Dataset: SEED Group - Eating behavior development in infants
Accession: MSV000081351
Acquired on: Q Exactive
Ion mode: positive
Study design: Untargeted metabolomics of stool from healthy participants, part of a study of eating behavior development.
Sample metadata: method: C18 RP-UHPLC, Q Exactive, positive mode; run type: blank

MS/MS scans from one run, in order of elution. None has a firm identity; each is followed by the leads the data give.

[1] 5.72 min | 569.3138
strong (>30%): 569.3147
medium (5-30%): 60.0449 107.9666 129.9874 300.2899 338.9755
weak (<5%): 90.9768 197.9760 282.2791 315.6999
Small ions: 60.0449 C2H6NO+. Formula: undetermined. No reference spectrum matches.

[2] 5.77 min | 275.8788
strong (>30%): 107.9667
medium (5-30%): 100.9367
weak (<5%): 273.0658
Likely inorganic or metal-containing ion.

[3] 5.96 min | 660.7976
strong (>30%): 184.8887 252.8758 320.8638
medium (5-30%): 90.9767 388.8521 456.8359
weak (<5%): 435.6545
Likely inorganic or metal-containing ion.

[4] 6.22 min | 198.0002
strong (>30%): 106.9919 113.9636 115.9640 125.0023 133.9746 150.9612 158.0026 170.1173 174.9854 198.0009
Likely inorganic or metal-containing ion.

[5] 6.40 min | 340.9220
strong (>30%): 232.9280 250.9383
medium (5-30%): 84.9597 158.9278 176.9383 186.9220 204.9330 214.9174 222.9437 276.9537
Likely inorganic or metal-containing ion.

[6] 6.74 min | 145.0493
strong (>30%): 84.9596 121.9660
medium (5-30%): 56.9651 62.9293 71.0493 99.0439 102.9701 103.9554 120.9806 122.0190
Ion formula probably C6H9O4+. Much of the strong signal is not assigned to this ion.

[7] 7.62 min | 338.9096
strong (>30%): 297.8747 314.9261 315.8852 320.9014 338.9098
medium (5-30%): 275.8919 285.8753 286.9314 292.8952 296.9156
Likely inorganic or metal-containing ion.

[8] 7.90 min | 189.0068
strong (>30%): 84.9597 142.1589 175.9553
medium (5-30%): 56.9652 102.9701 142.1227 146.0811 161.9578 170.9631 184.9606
Precursor loses C5H8O4 to 56.9652. Formula: undetermined. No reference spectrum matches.

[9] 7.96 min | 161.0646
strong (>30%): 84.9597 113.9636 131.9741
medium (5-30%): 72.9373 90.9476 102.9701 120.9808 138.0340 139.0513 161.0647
Formula: undetermined. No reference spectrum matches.

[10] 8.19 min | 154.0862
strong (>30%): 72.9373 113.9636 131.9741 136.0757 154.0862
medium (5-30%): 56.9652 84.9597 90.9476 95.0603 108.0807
The ion is C8H12NO2+. This scan alone may not settle the call. Much of the strong signal is not assigned to this ion.

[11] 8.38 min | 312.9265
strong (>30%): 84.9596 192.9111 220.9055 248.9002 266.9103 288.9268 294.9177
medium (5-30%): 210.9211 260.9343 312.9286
Likely inorganic or metal-containing ion.

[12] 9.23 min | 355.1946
strong (>30%): 73.0286 [C3H5O2+] 89.0597 [C4H9O2+] 133.0857 [C6H13O3+] 314.8757
medium (5-30%): 90.9764 308.9046 318.8791 320.8863 327.8857 329.8899
C15H31O9+; most likely C15H30O9 as [M+H]+. No structure assigned.
Possible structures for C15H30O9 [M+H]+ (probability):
0.23 O=C(O)CCOCCOCCOCCOCCOCCOCCO
0.12 O=COCCOCCOCCOCCOCCOCCOCCO (in silico)
0.65 something else

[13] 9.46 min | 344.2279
strong (>30%): 89.0597 [C4H9O2+] 133.0858 [C6H13O3+]
medium (5-30%): 84.9598 177.1122 [C8H17O4+ (loss of C6H17NO4)] 204.9331 232.9280 250.9384 327.2009 [C14H31O8+ (loss of NH3)]
weak (<5%): 320.8854 327.8865
[M+NH4]+ of C14H30O8; best candidate, uncertain: heptaethylene glycol, OCCOCCOCCOCCOCCOCCOCCO. Another ion of the same compound would help confirm this.
